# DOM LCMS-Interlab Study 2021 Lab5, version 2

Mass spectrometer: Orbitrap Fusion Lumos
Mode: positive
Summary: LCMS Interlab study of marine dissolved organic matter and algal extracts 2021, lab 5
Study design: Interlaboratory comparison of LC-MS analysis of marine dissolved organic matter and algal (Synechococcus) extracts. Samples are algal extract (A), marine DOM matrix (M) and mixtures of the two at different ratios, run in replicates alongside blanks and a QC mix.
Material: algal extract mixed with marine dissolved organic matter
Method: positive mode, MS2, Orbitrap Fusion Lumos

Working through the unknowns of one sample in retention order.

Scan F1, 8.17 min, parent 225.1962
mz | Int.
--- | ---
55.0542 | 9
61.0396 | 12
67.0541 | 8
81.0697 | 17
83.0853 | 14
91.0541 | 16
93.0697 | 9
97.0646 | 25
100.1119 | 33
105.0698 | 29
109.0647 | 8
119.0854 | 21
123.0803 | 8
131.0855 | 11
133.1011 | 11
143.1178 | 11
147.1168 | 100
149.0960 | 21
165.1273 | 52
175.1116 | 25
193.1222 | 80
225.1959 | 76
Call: [M+H]+ of C13H24N2O: Dicyclohexylurea, O=C(NC1CCCCC1)NC1CCCCC1. Likely class: Organic carbonic acids and derivatives. A better scan would help confirm this.
Assigned peaks: m/z 55.0542 C4H7+ loss of C9H18N2O; m/z 67.0541 C5H7+ loss of C8H18N2O; m/z 81.0697 C6H9+ loss of C7H16N2O; m/z 83.0853 C6H11+ loss of C7H14N2O; m/z 91.0541 C7H7+ loss of C6H18N2O; m/z 93.0697 C7H9+ loss of C6H16N2O; m/z 97.0646 C6H9O+ loss of C7H16N2; m/z 100.1119 C6H14N+ loss of C7H11NO; m/z 105.0698 C8H9+ loss of C5H16N2O; m/z 109.0647 C7H9O+ loss of C6H16N2; m/z 119.0854 C9H11+ loss of C4H14N2O; m/z 123.0803 C8H11O+ loss of C5H14N2; m/z 133.1011 C10H13+ loss of C3H12N2O; m/z 143.1178 C7H15N2O+ loss of C6H10; m/z 147.1168 C11H15+ loss of C2H10N2O; m/z 165.1273 C11H17O+ loss of C2H8N2; m/z 225.1959 precursor
Possible structures for C13H24N2O [M+H]+ (probability): 92% Dicyclohexylurea, O=C(NC1CCCCC1)NC1CCCCC1; 8% other

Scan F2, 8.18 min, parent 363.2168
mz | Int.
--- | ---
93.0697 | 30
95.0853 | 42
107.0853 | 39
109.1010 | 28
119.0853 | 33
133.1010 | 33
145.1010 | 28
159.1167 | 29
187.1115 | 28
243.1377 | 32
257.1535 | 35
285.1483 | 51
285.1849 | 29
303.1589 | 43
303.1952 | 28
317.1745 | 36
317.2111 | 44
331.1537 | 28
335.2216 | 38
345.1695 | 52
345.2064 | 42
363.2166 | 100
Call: Composition C21H31O5+; not identified further.
Assigned peaks: m/z 93.0697 C7H9+; m/z 95.0853 C7H11+; m/z 107.0853 C8H11+; m/z 109.1010 C8H13+; m/z 119.0853 C9H11+; m/z 133.1010 C10H13+; m/z 145.1010 C11H13+; m/z 159.1167 C12H15+; m/z 187.1115 C13H15O+ loss of C8H16O4; m/z 243.1377 C16H19O2+ loss of C5H12O3; m/z 257.1535 C17H21O2+ loss of C4H10O3; m/z 285.1483 C18H21O3+ loss of C3H10O2; m/z 285.1849 C19H25O2+ loss of C2H6O3; m/z 303.1589 C18H23O4+ loss of C3H8O; m/z 303.1952 C19H27O3+ loss of C2H4O2; m/z 317.1745 C19H25O4+ loss of C2H6O; m/z 317.2111 C20H29O3+ loss of CH2O2; m/z 335.2216 C20H31O4+ loss of CO; m/z 345.2064 C21H29O4+ loss of H2O; m/z 363.2166 precursor

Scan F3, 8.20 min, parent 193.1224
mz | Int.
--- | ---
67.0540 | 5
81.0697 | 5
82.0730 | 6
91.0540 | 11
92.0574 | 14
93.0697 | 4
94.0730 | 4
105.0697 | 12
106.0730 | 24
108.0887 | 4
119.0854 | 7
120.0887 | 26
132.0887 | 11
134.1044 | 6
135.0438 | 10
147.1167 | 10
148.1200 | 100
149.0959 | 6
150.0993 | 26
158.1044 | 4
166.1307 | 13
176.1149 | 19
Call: Ion formula probably C12H17O2+. Some main peaks are unassigned, so the spectrum may be mixed.

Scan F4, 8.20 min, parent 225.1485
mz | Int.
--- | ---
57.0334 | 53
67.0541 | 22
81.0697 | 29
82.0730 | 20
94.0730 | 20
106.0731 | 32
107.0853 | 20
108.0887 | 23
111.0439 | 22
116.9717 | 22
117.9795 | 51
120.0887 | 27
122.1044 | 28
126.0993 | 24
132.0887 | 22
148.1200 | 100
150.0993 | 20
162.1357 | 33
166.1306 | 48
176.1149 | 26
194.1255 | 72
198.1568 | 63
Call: Ion C13H21O3+, likely [M+H]+ of C13H20O3; structure open. Some main peaks are unassigned, so the spectrum may be mixed.

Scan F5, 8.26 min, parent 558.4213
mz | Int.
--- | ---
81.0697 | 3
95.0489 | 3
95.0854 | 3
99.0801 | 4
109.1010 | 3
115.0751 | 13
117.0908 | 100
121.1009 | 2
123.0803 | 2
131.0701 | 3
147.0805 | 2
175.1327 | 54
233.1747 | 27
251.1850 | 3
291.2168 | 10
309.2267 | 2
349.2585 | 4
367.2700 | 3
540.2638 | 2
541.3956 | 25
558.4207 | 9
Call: Tentatively PPG (9), CC(O)COC(C)COC(C)COC(C)COC(C)COC(C)COC(C)COC(C)COC(C)CO (C27H56O10, [M+NH4]+).
Assigned peaks: m/z 115.0751 C6H11O2+; m/z 117.0908 C6H13O2+; m/z 175.1327 C9H19O3+; m/z 233.1747 C12H25O4+; m/z 291.2168 C15H31O5+; m/z 558.4207 precursor
Possible structures for C27H56O10 [M+NH4]+ (probability): 65% PPG (9), CC(O)COC(C)COC(C)COC(C)COC(C)COC(C)COC(C)COC(C)COC(C)CO; 35% other

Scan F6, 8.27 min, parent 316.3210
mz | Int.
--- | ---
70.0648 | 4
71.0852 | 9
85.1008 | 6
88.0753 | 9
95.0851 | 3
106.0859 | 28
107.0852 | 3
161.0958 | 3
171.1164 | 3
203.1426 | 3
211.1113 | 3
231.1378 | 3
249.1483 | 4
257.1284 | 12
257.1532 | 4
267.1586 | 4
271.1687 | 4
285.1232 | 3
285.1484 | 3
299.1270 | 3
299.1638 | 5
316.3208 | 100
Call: Ion formula probably C19H42NO2+.

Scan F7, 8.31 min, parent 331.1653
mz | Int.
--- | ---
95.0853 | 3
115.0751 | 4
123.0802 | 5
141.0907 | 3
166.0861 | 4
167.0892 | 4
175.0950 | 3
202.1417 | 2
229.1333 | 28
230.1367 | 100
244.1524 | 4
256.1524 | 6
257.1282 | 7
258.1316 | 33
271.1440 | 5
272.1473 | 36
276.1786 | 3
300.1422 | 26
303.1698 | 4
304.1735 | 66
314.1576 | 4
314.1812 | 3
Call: Composition C18H23N2O4+; not identified further. A better scan would help confirm this. Some main peaks are unassigned, so the spectrum may be mixed.

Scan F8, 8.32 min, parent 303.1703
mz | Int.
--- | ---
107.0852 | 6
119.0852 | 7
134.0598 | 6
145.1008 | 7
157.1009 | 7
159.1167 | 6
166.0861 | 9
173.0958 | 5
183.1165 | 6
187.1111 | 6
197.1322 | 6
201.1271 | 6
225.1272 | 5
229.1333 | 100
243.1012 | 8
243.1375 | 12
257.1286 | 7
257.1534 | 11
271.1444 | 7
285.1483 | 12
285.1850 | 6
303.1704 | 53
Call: Ion formula probably C17H23N2O3+.
Assigned peaks: m/z 107.0852 C8H11+ loss of C9H12N2O3; m/z 119.0852 C9H11+ loss of C8H12N2O3; m/z 134.0598 C8H8NO+ loss of C9H15NO2; m/z 145.1008 C11H13+ loss of C6H10N2O3; m/z 157.1009 C12H13+ loss of C5H10N2O3; m/z 159.1167 C12H15+ loss of C5H8N2O3; m/z 166.0861 C9H12NO2+ loss of C8H11NO; m/z 173.0958 C12H13O+ loss of C5H10N2O2; m/z 183.1165 C14H15+ loss of C3H8N2O3; m/z 187.1111 C13H15O+ loss of C4H8N2O2; m/z 197.1322 C15H17+ loss of C2H6N2O3; m/z 201.1271 C14H17O+ loss of C3H6N2O2; m/z 225.1272 C16H17O+ loss of CH6N2O2; m/z 229.1333 C14H17N2O+ loss of C3H6O2; m/z 243.1012 C15H15O3+ loss of C2H8N2; m/z 243.1375 C16H19O2+ loss of CH4N2O; m/z 257.1286 C15H17N2O2+ loss of C2H6O; m/z 271.1444 C16H19N2O2+ loss of CH4O; m/z 303.1704 precursor

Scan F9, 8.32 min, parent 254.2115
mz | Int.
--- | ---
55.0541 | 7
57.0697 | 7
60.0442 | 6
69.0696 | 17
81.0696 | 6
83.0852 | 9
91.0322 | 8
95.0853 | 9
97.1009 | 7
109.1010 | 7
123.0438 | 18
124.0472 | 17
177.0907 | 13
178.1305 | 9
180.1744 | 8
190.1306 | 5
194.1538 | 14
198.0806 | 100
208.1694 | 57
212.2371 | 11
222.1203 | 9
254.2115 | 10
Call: Ion formula probably C15H28NO2+.

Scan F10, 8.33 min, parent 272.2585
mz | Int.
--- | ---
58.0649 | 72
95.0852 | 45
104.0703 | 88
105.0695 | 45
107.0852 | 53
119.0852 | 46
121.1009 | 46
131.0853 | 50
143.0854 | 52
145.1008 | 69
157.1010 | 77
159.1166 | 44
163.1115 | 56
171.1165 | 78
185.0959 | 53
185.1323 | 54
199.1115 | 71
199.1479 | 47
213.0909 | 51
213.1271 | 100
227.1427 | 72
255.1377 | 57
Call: Ion formula probably C16H34NO2+. Some main peaks are unassigned, so the spectrum may be mixed.

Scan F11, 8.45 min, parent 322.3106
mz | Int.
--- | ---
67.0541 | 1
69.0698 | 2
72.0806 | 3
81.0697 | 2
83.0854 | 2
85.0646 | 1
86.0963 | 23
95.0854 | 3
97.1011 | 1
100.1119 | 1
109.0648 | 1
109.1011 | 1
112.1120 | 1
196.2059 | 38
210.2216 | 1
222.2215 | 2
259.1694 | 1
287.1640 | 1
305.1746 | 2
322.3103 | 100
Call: Ion formula probably C21H40NO+.
Assigned peaks: m/z 69.0698 C5H9+; m/z 72.0806 C4H10N+; m/z 81.0697 C6H9+; m/z 83.0854 C6H11+; m/z 86.0963 C5H12N+; m/z 95.0854 C7H11+; m/z 196.2059 C13H26N+ loss of C8H14O; m/z 222.2215 C15H28N+ loss of C6H12O; m/z 322.3103 precursor

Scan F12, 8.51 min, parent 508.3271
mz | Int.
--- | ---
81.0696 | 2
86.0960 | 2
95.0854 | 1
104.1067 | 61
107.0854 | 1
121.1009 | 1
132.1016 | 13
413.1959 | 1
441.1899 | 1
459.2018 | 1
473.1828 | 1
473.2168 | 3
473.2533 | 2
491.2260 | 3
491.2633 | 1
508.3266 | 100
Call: Ion formula probably C28H46NO7+.
Assigned peaks: m/z 104.1067 C5H14NO+; m/z 132.1016 C6H14NO2+; m/z 508.3266 precursor
Possible structures for C28H45NO7 [M+H]+ (probability): 14% CCC=CCC=CCC=CCC=CCC=CCC(=O)OCC(O)COC(OCC[N+](C)(C)C)C(=O)[O-]; 86% other

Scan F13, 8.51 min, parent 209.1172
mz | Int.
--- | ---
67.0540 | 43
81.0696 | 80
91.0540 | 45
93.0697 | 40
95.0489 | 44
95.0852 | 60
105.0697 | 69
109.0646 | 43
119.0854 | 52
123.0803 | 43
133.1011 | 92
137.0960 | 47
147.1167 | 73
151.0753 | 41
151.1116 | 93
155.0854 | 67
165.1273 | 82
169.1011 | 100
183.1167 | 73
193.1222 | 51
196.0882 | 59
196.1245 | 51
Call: Composition C12H17O3+; not identified further.
Assigned peaks: m/z 67.0540 C5H7+ loss of C7H10O3; m/z 81.0696 C6H9+ loss of C6H8O3; m/z 91.0540 C7H7+ loss of C5H10O3; m/z 93.0697 C7H9+ loss of C5H8O3; m/z 95.0489 C6H7O+ loss of C6H10O2; m/z 95.0852 C7H11+ loss of C5H6O3; m/z 105.0697 C8H9+ loss of C4H8O3; m/z 109.0646 C7H9O+ loss of C5H8O2; m/z 119.0854 C9H11+ loss of C3H6O3; m/z 123.0803 C8H11O+ loss of C4H6O2; m/z 133.1011 C10H13+ loss of C2H4O3; m/z 137.0960 C9H13O+ loss of C3H4O2; m/z 147.1167 C11H15+ loss of CH2O3; m/z 151.0753 C9H11O2+ loss of C3H6O; m/z 151.1116 C10H15O+ loss of C2H2O2; m/z 155.0854 C12H11+ loss of 3 H2O; m/z 165.1273 C11H17O+ loss of CO2

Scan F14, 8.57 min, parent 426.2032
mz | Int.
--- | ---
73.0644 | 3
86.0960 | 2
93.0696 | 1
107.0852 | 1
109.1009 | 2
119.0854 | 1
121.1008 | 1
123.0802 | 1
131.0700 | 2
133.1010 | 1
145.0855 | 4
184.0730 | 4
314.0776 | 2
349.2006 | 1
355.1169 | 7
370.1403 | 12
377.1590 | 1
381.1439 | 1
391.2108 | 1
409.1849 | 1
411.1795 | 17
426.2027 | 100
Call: Losses from the precursor: C4H8 to 370.1403. By mass alone: 145.0855 C7H13O3+, 133.1010 C10H13+, 131.0700 C6H11O3+, 123.0802 C8H11O+, 121.1008 C9H13+, 119.0854 C9H11+, 109.1009 C8H13+, 107.0852 C8H11+, 93.0696 C7H9+, 86.0960 C5H12N+, 73.0644 C4H9O+. Ranked ion formulas (unconfirmed): C21H33NO6P+ (score 0.36, explains 86%).

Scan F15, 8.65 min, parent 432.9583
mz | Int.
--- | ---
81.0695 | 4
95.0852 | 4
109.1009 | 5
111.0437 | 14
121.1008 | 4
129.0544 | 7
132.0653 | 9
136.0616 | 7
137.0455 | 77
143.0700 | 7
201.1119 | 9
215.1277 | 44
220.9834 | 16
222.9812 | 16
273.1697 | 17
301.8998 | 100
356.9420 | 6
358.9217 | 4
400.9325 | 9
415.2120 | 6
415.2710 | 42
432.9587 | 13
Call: By mass alone: 143.0700 C7H11O3+, 137.0455 C5H5N4O+, 136.0616 C5H6N5+, 132.0653 C5H10NO3+, 129.0544 C6H9O3+, 111.0437 C6H7O2+, 109.1009 C8H13+.

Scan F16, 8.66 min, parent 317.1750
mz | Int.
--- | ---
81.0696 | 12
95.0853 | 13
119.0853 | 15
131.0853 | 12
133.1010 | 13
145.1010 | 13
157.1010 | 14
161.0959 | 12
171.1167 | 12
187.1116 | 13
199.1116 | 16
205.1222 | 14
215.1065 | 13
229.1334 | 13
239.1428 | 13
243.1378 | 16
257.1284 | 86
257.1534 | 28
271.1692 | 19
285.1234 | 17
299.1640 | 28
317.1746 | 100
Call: Composition C19H25O4+; not identified further.
Assigned peaks: m/z 81.0696 C6H9+; m/z 95.0853 C7H11+; m/z 119.0853 C9H11+ loss of C10H14O4; m/z 131.0853 C10H11+ loss of C9H14O4; m/z 133.1010 C10H13+ loss of C9H12O4; m/z 145.1010 C11H13+ loss of C8H12O4; m/z 157.1010 C12H13+ loss of C7H12O4; m/z 161.0959 C11H13O+ loss of C8H12O3; m/z 171.1167 C13H15+ loss of C6H10O4; m/z 187.1116 C13H15O+ loss of C6H10O3; m/z 199.1116 C14H15O+ loss of C5H10O3; m/z 205.1222 C13H17O2+ loss of C6H8O2; m/z 215.1065 C14H15O2+ loss of C5H10O2; m/z 239.1428 C17H19O+ loss of C2H6O3; m/z 243.1378 C16H19O2+ loss of C3H6O2; m/z 257.1534 C17H21O2+ loss of C2H4O2; m/z 271.1692 C18H23O2+ loss of CH2O2; m/z 299.1640 C19H23O3+ loss of H2O; m/z 317.1746 precursor

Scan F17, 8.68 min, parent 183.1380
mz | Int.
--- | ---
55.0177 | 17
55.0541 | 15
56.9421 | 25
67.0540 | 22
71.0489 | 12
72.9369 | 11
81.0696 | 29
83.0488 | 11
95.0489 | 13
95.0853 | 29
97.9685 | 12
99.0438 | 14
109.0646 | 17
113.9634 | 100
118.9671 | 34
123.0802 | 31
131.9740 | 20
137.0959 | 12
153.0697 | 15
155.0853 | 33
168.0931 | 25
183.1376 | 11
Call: Ion C11H19O2+, likely [M+H]+ of C11H18O2; structure open.

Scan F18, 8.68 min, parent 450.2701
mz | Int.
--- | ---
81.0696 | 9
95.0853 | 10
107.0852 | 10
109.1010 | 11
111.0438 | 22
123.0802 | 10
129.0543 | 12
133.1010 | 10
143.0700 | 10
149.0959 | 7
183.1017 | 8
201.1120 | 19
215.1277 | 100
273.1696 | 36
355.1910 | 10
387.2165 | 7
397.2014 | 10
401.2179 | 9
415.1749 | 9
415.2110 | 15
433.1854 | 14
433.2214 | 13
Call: Ion C21H40NO9+, likely [M+NH4]+ of C21H36O9; structure open.
Assigned peaks: m/z 81.0696 C6H9+; m/z 95.0853 C7H11+; m/z 107.0852 C8H11+; m/z 109.1010 C8H13+; m/z 111.0438 C6H7O2+; m/z 123.0802 C8H11O+; m/z 129.0543 C6H9O3+; m/z 133.1010 C10H13+; m/z 143.0700 C7H11O3+; m/z 149.0959 C10H13O+; m/z 183.1017 C10H15O3+; m/z 201.1120 C10H17O4+; m/z 215.1277 C11H19O4+; m/z 273.1696 C14H25O5+ loss of C7H15NO4

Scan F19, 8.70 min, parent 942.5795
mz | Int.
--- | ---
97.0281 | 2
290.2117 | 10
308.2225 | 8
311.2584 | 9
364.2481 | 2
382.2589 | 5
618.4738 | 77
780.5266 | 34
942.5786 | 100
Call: Ion formula probably C49H84NO16+.

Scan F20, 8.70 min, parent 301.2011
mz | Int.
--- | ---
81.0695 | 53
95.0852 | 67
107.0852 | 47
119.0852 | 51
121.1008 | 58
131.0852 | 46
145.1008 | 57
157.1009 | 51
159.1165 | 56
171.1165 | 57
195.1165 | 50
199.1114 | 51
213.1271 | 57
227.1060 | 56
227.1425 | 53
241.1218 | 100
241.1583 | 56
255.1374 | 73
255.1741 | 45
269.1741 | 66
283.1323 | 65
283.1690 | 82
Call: Composition C16H29O5+; not identified further. This ion alone may not settle the call.
Assigned peaks: m/z 81.0695 C6H9+; m/z 95.0852 C7H11+; m/z 107.0852 C8H11+ loss of C8H18O5; m/z 119.0852 C9H11+ loss of C7H18O5; m/z 121.1008 C9H13+ loss of C7H16O5; m/z 131.0852 C10H11+ loss of C6H18O5; m/z 145.1008 C11H13+ loss of C5H16O5; m/z 157.1009 C12H13+ loss of C4H16O5; m/z 159.1165 C12H15+ loss of C4H14O5; m/z 171.1165 C13H15+ loss of C3H14O5; m/z 199.1114 C14H15O+ loss of C2H14O4; m/z 213.1271 C15H17O+ loss of CH12O4; m/z 269.1741 C15H25O4+ loss of CH4O

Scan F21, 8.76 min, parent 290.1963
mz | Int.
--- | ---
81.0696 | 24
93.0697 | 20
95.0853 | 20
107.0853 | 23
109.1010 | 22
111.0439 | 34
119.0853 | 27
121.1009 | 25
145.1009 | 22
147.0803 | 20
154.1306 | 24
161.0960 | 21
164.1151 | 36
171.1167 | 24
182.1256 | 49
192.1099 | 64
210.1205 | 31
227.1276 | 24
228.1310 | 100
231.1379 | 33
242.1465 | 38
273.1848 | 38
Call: Ion C14H28NO5+, likely [M+NH4]+ of C14H24O5; structure open.
Assigned peaks: m/z 81.0696 C6H9+; m/z 93.0697 C7H9+ loss of C7H19NO5; m/z 95.0853 C7H11+ loss of C7H17NO5; m/z 107.0853 C8H11+ loss of C6H17NO5; m/z 109.1010 C8H13+ loss of C6H15NO5; m/z 111.0439 C6H7O2+ loss of C8H21NO3; m/z 119.0853 C9H11+ loss of C5H17NO5; m/z 121.1009 C9H13+ loss of C5H15NO5; m/z 145.1009 C11H13+ loss of C3H15NO5; m/z 147.0803 C10H11O+ loss of C4H17NO4; m/z 161.0960 C11H13O+ loss of C3H15NO4; m/z 171.1167 C13H15+ loss of CH13NO5; m/z 227.1276 C12H19O4+ loss of C2H9NO

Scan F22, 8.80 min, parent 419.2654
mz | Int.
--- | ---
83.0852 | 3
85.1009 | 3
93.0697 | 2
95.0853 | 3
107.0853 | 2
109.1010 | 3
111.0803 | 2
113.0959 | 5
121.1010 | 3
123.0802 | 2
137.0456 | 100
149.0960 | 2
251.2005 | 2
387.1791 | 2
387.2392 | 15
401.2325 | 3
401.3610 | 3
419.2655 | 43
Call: Ion C22H35N4O4+, likely [M+H]+ of C22H34N4O4; structure open.
Assigned peaks: m/z 113.0959 C7H13O+; m/z 137.0456 C5H5N4O+; m/z 387.2392 C21H31N4O3+ loss of CH4O; m/z 419.2655 precursor
